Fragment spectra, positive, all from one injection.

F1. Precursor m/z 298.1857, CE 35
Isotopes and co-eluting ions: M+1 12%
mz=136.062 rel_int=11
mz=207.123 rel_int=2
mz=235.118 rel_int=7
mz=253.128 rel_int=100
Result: Neutral losses: C2H7N to 253.128. Ranked ion formulas (unconfirmed): C12H28NO7+ (82% of fragment height). Under C12H28NO7+: fragments: 253.128 C10H21O7+, 235.118 C10H19O6+. Retention time: 33.3 min.

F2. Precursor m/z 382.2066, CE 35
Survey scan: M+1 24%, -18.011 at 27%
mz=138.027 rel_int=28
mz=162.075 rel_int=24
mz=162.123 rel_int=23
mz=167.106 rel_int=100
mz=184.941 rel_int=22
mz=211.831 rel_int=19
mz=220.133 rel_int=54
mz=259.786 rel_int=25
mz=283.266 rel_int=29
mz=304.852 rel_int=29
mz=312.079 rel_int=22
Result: Ranked ion formulas (unconfirmed): C16H32NO9+ (36% of fragment height). Retention time: 29.2 min.

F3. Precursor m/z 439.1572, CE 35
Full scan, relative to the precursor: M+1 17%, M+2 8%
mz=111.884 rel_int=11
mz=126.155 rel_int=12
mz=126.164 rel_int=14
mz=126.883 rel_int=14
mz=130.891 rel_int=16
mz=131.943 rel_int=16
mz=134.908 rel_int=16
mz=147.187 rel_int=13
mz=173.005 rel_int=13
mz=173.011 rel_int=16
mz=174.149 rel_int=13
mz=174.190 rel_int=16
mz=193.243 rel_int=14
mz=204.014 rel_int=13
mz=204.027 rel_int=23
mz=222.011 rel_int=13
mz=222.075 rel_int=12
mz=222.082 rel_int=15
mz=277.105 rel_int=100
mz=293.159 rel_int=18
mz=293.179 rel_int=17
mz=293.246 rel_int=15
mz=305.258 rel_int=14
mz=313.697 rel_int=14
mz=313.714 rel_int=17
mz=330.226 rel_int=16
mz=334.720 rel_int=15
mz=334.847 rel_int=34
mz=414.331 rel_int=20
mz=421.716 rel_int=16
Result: Ion formula probably C19H28NaO10+. Some main peaks are unassigned, so the spectrum may be mixed. Retention time: 30.7 min.

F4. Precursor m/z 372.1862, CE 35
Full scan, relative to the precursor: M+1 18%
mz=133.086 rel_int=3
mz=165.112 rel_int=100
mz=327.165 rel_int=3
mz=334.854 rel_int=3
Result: Ranked ion formulas (unconfirmed): C14H30NO10+ (62% of fragment height). If right, neutral C14H26O10, [M+NH4]+. Retention time: 30.4 min.

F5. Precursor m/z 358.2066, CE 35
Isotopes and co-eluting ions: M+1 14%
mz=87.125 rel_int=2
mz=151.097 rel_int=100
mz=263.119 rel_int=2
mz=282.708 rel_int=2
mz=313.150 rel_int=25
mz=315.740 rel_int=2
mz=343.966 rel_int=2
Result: Neutral losses: C2H7N to 313.150. Ranked ion formulas (unconfirmed): C14H32NO9+ (41% of fragment height). Under C14H32NO9+: main product ions: 313.150 C12H25O9+, 151.097 C6H15O4+. Retention time: 26.7 min.

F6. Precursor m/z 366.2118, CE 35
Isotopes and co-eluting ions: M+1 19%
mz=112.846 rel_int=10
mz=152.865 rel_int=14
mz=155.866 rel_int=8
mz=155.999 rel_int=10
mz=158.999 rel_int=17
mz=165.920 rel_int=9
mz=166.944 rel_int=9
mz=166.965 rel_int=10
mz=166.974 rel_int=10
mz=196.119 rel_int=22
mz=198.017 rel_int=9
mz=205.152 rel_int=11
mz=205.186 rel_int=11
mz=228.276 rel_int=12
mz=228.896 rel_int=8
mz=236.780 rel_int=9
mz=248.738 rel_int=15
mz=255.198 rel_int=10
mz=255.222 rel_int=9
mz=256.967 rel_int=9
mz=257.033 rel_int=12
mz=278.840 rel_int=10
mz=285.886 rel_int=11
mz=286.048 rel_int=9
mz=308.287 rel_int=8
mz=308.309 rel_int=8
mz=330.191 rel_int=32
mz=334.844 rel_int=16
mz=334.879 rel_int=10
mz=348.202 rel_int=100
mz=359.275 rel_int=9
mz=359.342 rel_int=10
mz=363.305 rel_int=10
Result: Neutral losses: H2O to 348.202, 2 H2O to 330.191. Ranked ion formulas (unconfirmed): C16H32NO8+ (26% of fragment height). If right, neutral C16H31NO8, [M+H]+. Under C16H32NO8+: assigned ions: 348.202 C16H30NO7+, 330.191 C16H28NO6+, 196.119 C7H18NO5+. Retention time: 32.6 min.

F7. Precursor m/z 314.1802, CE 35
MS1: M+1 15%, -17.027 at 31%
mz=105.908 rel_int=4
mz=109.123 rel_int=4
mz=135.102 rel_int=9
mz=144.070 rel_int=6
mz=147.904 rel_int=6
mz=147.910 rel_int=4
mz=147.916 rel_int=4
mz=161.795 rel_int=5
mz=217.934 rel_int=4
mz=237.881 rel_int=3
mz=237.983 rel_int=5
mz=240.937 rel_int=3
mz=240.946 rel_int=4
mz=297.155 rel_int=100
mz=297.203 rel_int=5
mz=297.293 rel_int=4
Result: Neutral losses: NH3 to 297.155. Ranked ion formulas (unconfirmed): C12H28NO8+ (31% of fragment height). Retention time: 29.5 min.

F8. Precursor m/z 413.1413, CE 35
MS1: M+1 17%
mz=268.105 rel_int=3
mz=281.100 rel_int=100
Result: [M+H]+ of C15H20N6O8; a weak lead is N6-Threonylcarbamoyladenosine, CC(O)C(NC(=O)Nc1ncnc2c1ncn2C1OC(CO)C(O)C1O)C(=O)O or something close to it. Retention time: 33.5 min.
Peak formulas, by exact mass: 281.100 C10H13N6O4+
Candidates for C15H20N6O8 [M+H]+, with the chance of each: N6-Threonylcarbamoyladenosine, CC(O)C(NC(=O)Nc1ncnc2c1ncn2C1OC(CO)C(O)C1O)C(=O)O, p=0.27 | none of these, p=0.73

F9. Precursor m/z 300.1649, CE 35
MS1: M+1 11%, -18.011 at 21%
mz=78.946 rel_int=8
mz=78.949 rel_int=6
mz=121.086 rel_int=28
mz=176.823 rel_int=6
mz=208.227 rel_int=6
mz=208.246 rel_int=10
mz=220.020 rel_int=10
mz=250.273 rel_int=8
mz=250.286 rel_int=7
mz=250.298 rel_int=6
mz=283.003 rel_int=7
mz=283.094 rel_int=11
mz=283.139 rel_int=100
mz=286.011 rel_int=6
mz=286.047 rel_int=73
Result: Neutral losses: NH3 to 283.139. Retention time: 27.6 min.

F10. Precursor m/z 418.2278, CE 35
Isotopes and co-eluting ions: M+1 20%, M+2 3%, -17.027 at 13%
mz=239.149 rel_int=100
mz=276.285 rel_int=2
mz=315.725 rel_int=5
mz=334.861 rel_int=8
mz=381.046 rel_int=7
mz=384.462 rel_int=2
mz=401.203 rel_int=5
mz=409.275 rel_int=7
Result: Ranked ion formulas (unconfirmed): C16H36NO11+ (33% of fragment height). Retention time: 30.6 min.

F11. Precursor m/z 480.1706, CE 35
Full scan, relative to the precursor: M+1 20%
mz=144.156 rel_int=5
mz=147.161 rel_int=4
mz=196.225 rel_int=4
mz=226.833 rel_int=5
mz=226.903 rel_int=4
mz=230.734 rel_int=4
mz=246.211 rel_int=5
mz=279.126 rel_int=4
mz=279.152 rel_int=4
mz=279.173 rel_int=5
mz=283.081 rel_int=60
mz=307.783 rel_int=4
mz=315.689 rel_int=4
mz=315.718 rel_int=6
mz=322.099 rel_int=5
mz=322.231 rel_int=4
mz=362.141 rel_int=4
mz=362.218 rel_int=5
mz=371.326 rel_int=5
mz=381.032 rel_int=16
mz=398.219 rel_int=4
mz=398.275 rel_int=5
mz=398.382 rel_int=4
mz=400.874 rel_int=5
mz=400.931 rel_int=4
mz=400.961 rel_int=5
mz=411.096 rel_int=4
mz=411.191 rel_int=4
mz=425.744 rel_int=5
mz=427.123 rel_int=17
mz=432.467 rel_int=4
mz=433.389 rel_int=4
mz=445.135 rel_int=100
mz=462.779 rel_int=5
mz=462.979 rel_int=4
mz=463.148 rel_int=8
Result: Neutral losses: H2O + NH3 to 445.135. Ranked ion formulas (unconfirmed): C19H30NO13+ (39% of fragment height). Under C19H30NO13+: peaks explained: 445.135 C19H25O12+, 427.123 C19H23O11+, 322.099 C8H20NO12+, 283.081 C13H15O7+. Retention time: 32.1 min.

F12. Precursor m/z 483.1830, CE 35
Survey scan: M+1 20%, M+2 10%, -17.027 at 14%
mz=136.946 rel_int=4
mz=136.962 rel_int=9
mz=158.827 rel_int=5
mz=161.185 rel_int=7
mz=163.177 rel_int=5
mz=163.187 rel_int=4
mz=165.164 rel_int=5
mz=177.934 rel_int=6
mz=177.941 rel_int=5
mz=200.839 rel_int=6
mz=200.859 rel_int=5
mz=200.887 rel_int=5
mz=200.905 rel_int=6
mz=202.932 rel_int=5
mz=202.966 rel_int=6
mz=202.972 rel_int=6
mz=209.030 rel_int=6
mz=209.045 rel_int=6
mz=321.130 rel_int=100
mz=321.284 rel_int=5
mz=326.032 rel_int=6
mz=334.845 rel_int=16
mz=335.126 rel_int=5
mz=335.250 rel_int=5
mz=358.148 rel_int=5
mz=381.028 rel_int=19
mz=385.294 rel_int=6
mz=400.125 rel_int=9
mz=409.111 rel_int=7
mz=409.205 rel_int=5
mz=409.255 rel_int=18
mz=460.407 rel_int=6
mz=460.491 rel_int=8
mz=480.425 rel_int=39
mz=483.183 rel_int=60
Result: Neutral losses: C6H10O5 to 321.130. Retention time: 32.4 min.

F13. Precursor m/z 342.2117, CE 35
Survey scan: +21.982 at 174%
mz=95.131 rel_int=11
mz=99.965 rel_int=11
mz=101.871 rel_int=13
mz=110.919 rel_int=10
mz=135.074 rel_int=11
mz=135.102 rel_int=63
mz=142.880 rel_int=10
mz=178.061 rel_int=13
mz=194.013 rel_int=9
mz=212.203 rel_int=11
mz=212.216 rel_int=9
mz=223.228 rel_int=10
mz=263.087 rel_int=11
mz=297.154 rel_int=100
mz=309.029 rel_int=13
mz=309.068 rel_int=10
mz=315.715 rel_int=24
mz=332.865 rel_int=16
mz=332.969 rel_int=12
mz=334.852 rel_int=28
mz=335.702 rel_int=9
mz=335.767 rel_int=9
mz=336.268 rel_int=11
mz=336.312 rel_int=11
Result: Neutral losses: C2H7N to 297.154. Retention time: 29.6 min.

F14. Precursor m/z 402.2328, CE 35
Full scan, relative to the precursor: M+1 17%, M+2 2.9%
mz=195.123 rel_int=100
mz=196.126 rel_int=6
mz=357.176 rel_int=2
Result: Ranked ion formulas (unconfirmed): C16H36NO10+ (85% of fragment height). If right, neutral C16H32O10, [M+NH4]+. Retention time: 28.7 min.

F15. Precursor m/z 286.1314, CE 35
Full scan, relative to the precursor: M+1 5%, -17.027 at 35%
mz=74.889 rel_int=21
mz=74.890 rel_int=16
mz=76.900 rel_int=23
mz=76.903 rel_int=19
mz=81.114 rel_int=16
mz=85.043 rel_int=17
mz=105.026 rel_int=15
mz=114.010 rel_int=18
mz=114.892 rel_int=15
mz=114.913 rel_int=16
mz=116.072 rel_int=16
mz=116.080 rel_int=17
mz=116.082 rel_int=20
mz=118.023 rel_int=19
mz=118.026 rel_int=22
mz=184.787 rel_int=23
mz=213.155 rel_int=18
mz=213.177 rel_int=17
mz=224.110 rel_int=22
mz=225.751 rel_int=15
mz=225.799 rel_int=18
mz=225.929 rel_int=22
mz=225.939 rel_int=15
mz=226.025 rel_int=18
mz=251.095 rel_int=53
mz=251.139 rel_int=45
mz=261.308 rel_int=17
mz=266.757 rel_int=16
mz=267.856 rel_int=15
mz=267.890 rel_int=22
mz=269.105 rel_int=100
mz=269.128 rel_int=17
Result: Neutral losses: NH3 to 269.105, H2O + NH3 to 251.095. Retention time: 30.4 min.

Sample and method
Listed for the study as a whole: Petroselinum crispum, blank sample
Mass spectrometer: LTQ-FT (Thermo Fisher Scientific)
Run details: tissue: shoot; treatment: greenhouse grown; organism: Petroselinum crispum
Project: LC-MS analysis of parsley
